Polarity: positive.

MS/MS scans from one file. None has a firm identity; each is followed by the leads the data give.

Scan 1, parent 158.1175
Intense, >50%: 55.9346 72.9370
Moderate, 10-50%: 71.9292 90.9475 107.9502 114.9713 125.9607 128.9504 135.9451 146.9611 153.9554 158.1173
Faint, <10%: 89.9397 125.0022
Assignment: Tentative composition C8H16NO2+. The call may need more than this one scan. Some main peaks are unassigned, so the spectrum may be mixed.

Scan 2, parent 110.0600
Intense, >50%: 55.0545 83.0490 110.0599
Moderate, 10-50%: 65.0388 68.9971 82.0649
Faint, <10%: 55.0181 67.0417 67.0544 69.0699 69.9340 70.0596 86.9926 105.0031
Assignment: Neutral losses: HCN to 83.0490, CO to 82.0649, CH3NO to 65.0388. Peaks explained: 83.0490 C5H7O+, 55.0545 C4H7+. Ion C6H8NO+, likely [M+H]+ of C6H7NO; structure open. Estimated probability 0.72.
Candidates for C6H7NO [M+H]+, with the chance of each: 3-oxocyclopentanecarbonitrile, N#CC1CCC(=O)C1 (24%) | something else (76%)

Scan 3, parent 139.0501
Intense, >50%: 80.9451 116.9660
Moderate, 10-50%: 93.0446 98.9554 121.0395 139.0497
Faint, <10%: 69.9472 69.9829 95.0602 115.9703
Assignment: Neutral losses: H2O to 121.0395, CH2O2 to 93.0446. Main product ions: 121.0395 C6H5N2O+, 95.0602 C5H7N2+, 93.0446 C5H5N2+. Ion C6H7N2O2+, likely [M+H]+ of C6H6N2O2; structure open. Some main peaks are unassigned, so the spectrum may be mixed.

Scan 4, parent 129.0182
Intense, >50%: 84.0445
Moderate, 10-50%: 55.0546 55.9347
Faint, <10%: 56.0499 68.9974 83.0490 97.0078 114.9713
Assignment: No confident formula. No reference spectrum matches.

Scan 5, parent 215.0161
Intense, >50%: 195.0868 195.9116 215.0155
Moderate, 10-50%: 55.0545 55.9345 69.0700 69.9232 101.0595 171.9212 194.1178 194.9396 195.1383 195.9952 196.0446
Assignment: No confident formula. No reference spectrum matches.

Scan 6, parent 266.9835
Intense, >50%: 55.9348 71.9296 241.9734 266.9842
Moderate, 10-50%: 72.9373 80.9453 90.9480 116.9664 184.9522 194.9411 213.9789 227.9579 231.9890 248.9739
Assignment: Reads as inorganic or metal-containing ion. Estimated probability 0.80.

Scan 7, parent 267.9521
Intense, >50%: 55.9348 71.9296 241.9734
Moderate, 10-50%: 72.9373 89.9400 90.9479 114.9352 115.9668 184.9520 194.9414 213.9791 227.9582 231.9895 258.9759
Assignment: Reads as inorganic or metal-containing ion. Estimated probability 0.80.

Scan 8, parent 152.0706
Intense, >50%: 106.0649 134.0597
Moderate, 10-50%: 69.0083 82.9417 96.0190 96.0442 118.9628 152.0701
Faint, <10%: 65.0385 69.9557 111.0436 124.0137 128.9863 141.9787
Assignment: Neutral losses: H2O to 134.0597, CH2O2 to 106.0649. Peaks explained: 134.0597 C8H8NO+, 111.0436 C6H7O2+, 106.0649 C7H8N+, 96.0442 C5H6NO+, 65.0385 C5H5+. Ion C8H10NO2+, likely [M+H]+ of C8H9NO2; structure open. Estimated probability 0.75.

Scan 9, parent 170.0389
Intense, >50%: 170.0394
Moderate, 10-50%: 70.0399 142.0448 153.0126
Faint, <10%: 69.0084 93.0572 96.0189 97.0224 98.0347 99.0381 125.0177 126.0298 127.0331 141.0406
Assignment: Neutral losses: NH3 to 153.0126, CO to 142.0448, HNCO to 127.0331. Low-mass fragments fit 98.0347 C3H4N3O+, 96.0189 C3H2N3O+, 70.0399 C2H4N3+, 69.0084 C2HN2O+. No confident formula. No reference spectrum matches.

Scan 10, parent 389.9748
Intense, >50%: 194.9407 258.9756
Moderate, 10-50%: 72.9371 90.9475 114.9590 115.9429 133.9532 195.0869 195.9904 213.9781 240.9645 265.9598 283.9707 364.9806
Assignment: Reads as inorganic or metal-containing ion. Estimated probability 0.80.

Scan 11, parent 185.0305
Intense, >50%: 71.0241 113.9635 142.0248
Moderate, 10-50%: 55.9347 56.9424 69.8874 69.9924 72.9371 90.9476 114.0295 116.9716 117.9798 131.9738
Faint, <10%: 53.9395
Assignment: Neutral losses: HNCO to 142.0248. Fragment formulas: 142.0248 C4H4N3O3+, 71.0241 C2H3N2O+. Ion C5H5N4O4+, likely [M+H]+ of C5H4N4O4; structure open. Some main peaks are unassigned, so the spectrum may be mixed.

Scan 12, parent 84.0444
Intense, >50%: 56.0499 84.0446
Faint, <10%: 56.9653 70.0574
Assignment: Neutral losses: CO to 56.0499. Ion C4H6NO+, likely [M+H]+ of C4H5NO; structure open. Estimated probability 0.79.

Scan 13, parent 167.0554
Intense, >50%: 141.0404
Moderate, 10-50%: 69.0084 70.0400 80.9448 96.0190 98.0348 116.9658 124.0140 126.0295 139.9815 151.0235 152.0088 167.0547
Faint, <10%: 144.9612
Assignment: Peaks explained: 141.0404 C4H5N4O2+, 126.0295 C4H4N3O2+, 124.0140 C4H2N3O2+, 98.0348 C3H4N3O+, 96.0190 C3H2N3O+, 69.0084 C2HN2O+. Tentative composition C6H7N4O2+. Estimated probability 0.73.

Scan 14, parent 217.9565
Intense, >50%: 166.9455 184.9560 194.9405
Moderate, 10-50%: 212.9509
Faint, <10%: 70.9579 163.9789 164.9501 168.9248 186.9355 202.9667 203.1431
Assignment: Reads as inorganic or metal-containing ion. Estimated probability 0.80.

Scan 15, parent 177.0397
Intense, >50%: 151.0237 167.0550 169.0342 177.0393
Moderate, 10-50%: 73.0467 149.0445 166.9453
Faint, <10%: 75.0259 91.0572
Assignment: Reads as siloxane background ion. Estimated probability 0.95.

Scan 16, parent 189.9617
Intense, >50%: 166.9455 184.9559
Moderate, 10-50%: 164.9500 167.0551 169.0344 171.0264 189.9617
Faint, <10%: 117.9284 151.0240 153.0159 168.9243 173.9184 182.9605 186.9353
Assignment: Reads as inorganic or metal-containing ion. Estimated probability 0.80.

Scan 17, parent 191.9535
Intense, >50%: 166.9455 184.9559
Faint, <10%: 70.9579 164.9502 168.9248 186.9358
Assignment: Reads as inorganic or metal-containing ion. Estimated probability 0.80.

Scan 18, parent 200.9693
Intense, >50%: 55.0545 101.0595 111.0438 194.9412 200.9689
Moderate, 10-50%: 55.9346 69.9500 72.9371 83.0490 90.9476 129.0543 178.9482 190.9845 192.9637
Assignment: Reads as inorganic or metal-containing ion. Estimated probability 0.80.

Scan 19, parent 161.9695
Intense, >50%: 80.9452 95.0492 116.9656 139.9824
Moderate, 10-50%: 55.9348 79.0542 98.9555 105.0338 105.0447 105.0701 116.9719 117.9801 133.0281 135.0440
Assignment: Neutral losses: CO2 to 117.9801. No confident formula. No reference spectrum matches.

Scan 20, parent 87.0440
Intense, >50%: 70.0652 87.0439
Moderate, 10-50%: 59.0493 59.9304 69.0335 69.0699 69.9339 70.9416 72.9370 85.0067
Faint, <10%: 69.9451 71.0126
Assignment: Neutral losses: H2O to 69.0335, CO to 59.0493. Low-mass fragments fit 71.0126 C3H3O2+, 69.0335 C4H5O+, 59.0493 C3H7O+. No confident formula. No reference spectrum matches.

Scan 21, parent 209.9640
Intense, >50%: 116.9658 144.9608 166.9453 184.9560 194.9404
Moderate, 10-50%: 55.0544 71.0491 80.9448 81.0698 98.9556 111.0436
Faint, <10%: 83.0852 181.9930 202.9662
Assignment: Reads as inorganic or metal-containing ion. Estimated probability 0.80.

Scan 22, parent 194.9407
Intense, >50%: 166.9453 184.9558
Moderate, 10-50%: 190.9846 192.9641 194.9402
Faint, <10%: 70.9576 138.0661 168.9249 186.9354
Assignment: Reads as inorganic or metal-containing ion. Estimated probability 0.80.

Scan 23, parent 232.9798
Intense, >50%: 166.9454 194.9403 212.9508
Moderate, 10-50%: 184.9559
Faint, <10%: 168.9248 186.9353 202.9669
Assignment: Reads as inorganic or metal-containing ion. Estimated probability 0.80.

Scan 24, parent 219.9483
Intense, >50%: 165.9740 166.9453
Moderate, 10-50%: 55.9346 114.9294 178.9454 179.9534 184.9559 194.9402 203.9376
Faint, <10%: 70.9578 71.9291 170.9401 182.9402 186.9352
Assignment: Reads as inorganic or metal-containing ion. Estimated probability 0.80.

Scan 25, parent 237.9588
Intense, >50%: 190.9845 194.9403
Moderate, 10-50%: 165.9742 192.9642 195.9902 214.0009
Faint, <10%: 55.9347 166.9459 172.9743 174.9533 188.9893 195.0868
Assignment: Reads as inorganic or metal-containing ion. Estimated probability 0.80.

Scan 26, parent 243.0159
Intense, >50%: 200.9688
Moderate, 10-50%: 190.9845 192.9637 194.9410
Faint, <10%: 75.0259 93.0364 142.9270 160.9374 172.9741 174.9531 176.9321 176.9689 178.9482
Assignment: Reads as inorganic or metal-containing ion. Estimated probability 0.80.

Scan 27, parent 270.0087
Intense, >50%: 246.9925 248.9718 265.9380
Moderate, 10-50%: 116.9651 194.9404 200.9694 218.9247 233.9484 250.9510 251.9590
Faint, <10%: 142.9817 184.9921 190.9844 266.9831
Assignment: Reads as inorganic or metal-containing ion. Estimated probability 0.80.

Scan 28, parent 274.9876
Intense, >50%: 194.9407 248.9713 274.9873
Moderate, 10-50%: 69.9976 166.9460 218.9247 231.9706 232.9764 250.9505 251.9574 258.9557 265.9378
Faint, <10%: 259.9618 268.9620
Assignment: Reads as inorganic or metal-containing ion. Estimated probability 0.80.

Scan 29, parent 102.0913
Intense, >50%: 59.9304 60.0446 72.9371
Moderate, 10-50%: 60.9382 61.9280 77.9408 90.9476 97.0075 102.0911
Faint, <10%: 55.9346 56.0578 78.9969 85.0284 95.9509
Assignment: Neutral losses: C3H6 to 60.0446. Ion formula C5H12NO+; adduct and structure open. Some main peaks are unassigned, so the spectrum may be mixed.
